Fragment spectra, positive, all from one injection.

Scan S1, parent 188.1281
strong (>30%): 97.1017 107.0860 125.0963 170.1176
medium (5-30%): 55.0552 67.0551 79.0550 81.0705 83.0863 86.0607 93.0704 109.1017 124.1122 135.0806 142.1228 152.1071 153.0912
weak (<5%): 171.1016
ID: Tentatively 9-amino-9-oxononanoic acid, NC(=O)CCCCCCCC(=O)O (C9H17NO3, [M+H]+). Class: Fatty Acyls. Energy setting: 27.5.
Ranked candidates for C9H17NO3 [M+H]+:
- 9-amino-9-oxononanoic acid, NC(=O)CCCCCCCC(=O)O (0.53)
- 8-amino-7-oxononanoic acid, CC(N)C(=O)CCCCCC(=O)O (0.07)
- 8-amino-2-methyl-8-oxooctanoic acid, CC(CCCCCC(N)=O)C(=O)O (0.05)
- other (0.35)
Assigned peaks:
- 55.0552 = C4H7+
- 67.0551 = C5H7+
- 79.0550 = C6H7+
- 81.0705 = C6H9+
- 83.0863 = C6H11+
- 86.0607 = C4H8NO+
- 93.0704 = C7H9+ loss of C2H9NO3
- 97.1017 = C7H13+ loss of C2H5NO3
- 107.0860 = C8H11+ loss of CH7NO3
- 109.1017 = C8H13+ loss of CH5NO3
- 124.1122 = C8H14N+ loss of CH2O2 + H2O
- 125.0963 = C8H13O+ loss of CH5NO2
- 135.0806 = C9H11O+ loss of 2 H2O + NH3
- 142.1228 = C8H16NO+ loss of CH2O2
- 152.1071 = C9H14NO+ loss of 2 H2O
- 153.0912 = C9H13O2+ loss of H2O + NH3
- 170.1176 = C9H16NO2+ loss of H2O
- 171.1016 = C9H15O3+ loss of NH3

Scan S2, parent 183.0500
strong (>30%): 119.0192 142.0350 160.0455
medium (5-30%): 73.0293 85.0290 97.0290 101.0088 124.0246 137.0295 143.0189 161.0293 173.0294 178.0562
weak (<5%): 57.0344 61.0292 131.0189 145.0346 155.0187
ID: Low-mass fragments fit 85.0290 C4H5O2+. Energy setting: 27.5.

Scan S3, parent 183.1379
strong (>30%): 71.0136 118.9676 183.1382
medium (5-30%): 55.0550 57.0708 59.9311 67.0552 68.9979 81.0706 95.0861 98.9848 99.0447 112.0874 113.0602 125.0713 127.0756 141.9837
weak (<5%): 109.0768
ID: Best ion formula, uncertain: C11H19O2+. This spectrum alone may not be enough to confirm it. Energy setting: 27.5.

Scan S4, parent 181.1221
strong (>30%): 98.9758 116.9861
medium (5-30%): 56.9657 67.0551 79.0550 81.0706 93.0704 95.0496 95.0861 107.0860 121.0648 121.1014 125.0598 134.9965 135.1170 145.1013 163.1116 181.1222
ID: C11H17O2+; most likely C11H16O2 as [M+H]+. No structure assigned. Some main peaks are unassigned, so the spectrum may be mixed. Energy setting: 27.5.

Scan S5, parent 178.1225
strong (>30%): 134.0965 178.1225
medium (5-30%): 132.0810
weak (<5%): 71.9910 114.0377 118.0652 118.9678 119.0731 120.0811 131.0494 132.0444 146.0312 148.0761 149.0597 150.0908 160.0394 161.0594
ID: C11H16NO+; most likely C11H15NO as [M+H]+. No structure assigned. Energy setting: 27.5.
Assigned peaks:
- 118.0652 = C8H8N+ loss of C3H8O
- 120.0811 = C8H10N+ loss of C3H6O
- 132.0810 = C9H10N+ loss of C2H6O
- 134.0965 = C9H12N+ loss of C2H4O
- 178.1225 = precursor

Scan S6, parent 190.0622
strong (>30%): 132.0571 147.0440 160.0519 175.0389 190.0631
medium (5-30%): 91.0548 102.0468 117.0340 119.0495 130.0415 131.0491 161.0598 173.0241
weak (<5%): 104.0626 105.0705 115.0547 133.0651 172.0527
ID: Likely calcium adduct ion: CaC5H14N2O3+. Energy setting: 27.5.

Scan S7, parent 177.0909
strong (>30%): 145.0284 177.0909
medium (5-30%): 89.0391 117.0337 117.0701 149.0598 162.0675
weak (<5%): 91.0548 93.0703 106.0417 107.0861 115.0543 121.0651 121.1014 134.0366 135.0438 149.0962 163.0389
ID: The ion is C11H13O2+. Energy setting: 27.5.
Ranked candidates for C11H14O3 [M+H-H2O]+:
- Methoxyeugenol, C=CCc1cc(OC)c(O)c(OC)c1 (0.11)
- other (0.89)
Assigned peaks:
- 89.0391 = C7H5+ loss of C4H8O2
- 91.0548 = C7H7+ loss of C4H6O2
- 107.0861 = C8H11+ loss of C3H2O2
- 117.0337 = C8H5O+ loss of C3H8O
- 117.0701 = C9H9+ loss of C2H4O2
- 121.0651 = C8H9O+ loss of C3H4O
- 121.1014 = C9H13+ loss of C2O2
- 135.0438 = C8H7O2+ loss of C3H6
- 149.0598 = C9H9O2+ loss of C2H4
- 162.0675 = C10H10O2+•
- 177.0909 = precursor

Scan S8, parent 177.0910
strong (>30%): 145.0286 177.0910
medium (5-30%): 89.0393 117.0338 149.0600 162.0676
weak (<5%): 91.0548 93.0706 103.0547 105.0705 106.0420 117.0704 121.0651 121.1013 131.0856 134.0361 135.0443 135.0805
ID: The ion is C11H13O2+. Energy setting: 27.5.
Ranked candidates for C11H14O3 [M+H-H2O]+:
- Methoxyeugenol, C=CCc1cc(OC)c(O)c(OC)c1 (0.11)
- other (0.89)
Assigned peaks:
- 89.0393 = C7H5+ loss of C4H8O2
- 91.0548 = C7H7+ loss of C4H6O2
- 93.0706 = C7H9+ loss of C4H4O2
- 117.0338 = C8H5O+ loss of C3H8O
- 117.0704 = C9H9+ loss of C2H4O2
- 121.0651 = C8H9O+ loss of C3H4O
- 135.0443 = C8H7O2+ loss of C3H6
- 135.0805 = C9H11O+ loss of C2H2O
- 149.0600 = C9H9O2+ loss of C2H4
- 162.0676 = C10H10O2+•
- 177.0910 = precursor

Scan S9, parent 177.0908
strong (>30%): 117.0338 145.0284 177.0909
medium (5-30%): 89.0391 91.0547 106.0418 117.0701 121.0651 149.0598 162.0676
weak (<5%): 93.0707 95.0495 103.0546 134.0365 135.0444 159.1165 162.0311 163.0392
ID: Best ion formula, uncertain: C11H13O2+. This spectrum alone may not be enough to confirm it. Energy setting: 27.5.
Assigned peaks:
- 89.0391 = C7H5+ loss of C4H8O2
- 91.0547 = C7H7+ loss of C4H6O2
- 93.0707 = C7H9+ loss of C4H4O2
- 106.0418 = C7H6O+•
- 117.0338 = C8H5O+ loss of C3H8O
- 117.0701 = C9H9+ loss of C2H4O2
- 121.0651 = C8H9O+ loss of C3H4O
- 135.0444 = C8H7O2+ loss of C3H6
- 149.0598 = C9H9O2+ loss of C2H4
- 162.0676 = C10H10O2+•
- 177.0909 = precursor

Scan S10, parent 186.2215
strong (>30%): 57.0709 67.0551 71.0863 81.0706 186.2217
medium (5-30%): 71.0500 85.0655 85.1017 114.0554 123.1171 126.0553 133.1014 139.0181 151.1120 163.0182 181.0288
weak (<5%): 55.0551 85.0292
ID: The ion is C12H28N+. Energy setting: 27.5.

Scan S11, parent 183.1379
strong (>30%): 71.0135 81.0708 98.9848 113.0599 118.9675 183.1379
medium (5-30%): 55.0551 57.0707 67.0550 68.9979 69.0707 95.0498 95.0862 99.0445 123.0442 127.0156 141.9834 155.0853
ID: C11H19O2+; most likely C11H18O2 as [M+H]+. No structure assigned. Energy setting: 27.5.
Ranked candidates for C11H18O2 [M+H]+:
- 2-hexyl-2,3-dihydropyran-4-one, CCCCCCC1CC(=O)C=CO1 (0.06)
- 4-hexyl-3-hydroxycyclopent-2-en-1-one, CCCCCCC1CC(=O)C=C1O (0.04)
- other (0.90)
Assigned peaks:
- 55.0551 = C4H7+
- 57.0707 = C4H9+
- 67.0550 = C5H7+
- 68.9979 = C3HO2+
- 69.0707 = C5H9+
- 71.0135 = C3H3O2+
- 81.0708 = C6H9+
- 95.0498 = C6H7O+ loss of C5H12O
- 95.0862 = C7H11+ loss of C4H8O2
- 99.0445 = C5H7O2+ loss of C6H12
- 113.0599 = C6H9O2+ loss of C5H10
- 183.1379 = precursor

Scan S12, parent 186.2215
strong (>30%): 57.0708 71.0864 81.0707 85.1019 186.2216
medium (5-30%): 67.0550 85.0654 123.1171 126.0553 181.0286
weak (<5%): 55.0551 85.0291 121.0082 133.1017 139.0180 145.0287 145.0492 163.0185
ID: Best ion formula, uncertain: C12H28N+. This spectrum alone may not be enough to confirm it. Energy setting: 27.5.
Assigned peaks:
- 55.0551 = C4H7+
- 57.0708 = C4H9+
- 71.0864 = C5H11+
- 85.1019 = C6H13+
- 186.2216 = precursor

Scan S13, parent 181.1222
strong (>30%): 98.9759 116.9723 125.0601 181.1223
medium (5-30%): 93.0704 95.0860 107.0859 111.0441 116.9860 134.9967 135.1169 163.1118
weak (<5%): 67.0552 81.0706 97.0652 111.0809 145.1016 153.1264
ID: C11H17O2+; most likely C11H16O2 as [M+H]+. No structure assigned. Energy setting: 27.5.

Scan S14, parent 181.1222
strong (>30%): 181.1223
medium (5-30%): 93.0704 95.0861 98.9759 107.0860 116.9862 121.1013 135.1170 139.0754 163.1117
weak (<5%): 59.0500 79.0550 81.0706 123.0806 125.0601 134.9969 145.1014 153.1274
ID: [M+H]+ of C11H16O2, probably Dihydroactinidiolide, CC1(C)CCCC2(C)OC(=O)C=C12. Class: Benzofurans. Energy setting: 27.5.
Ranked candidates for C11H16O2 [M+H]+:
- Dihydroactinidiolide, CC1(C)CCCC2(C)OC(=O)C=C12 (0.82)
- other (0.18)
Assigned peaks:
- 81.0706 = C6H9+
- 93.0704 = C7H9+ loss of C4H8O2
- 95.0861 = C7H11+ loss of C4H6O2
- 107.0860 = C8H11+ loss of C3H6O2
- 121.1013 = C9H13+ loss of C2H4O2
- 123.0806 = C8H11O+ loss of C3H6O
- 125.0601 = C7H9O2+ loss of C4H8
- 135.1170 = C10H15+ loss of CH2O2
- 139.0754 = C8H11O2+ loss of C3H6
- 145.1014 = C11H13+ loss of 2 H2O
- 153.1274 = C10H17O+ loss of CO
- 163.1117 = C11H15O+ loss of H2O
- 181.1223 = precursor

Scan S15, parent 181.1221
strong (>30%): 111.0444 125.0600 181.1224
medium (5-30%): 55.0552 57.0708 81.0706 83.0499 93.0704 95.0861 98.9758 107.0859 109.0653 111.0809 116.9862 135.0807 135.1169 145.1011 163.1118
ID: C11H17O2+; most likely C11H16O2 as [M+H]+. No structure assigned. Energy setting: 27.5.
Assigned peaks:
- 55.0552 = C4H7+
- 57.0708 = C4H9+
- 81.0706 = C6H9+
- 83.0499 = C5H7O+ loss of C6H10O
- 93.0704 = C7H9+ loss of C4H8O2
- 95.0861 = C7H11+ loss of C4H6O2
- 107.0859 = C8H11+ loss of C3H6O2
- 109.0653 = C7H9O+ loss of C4H8O
- 111.0444 = C6H7O2+ loss of C5H10
- 111.0809 = C7H11O+ loss of C4H6O
- 125.0600 = C7H9O2+ loss of C4H8
- 135.0807 = C9H11O+ loss of C2H6O
- 135.1169 = C10H15+ loss of CH2O2
- 145.1011 = C11H13+ loss of 2 H2O
- 163.1118 = C11H15O+ loss of H2O
- 181.1224 = precursor

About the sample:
Organism listed for the study: Coptis chinensis
Mass spectrometer: Q Exactive
Data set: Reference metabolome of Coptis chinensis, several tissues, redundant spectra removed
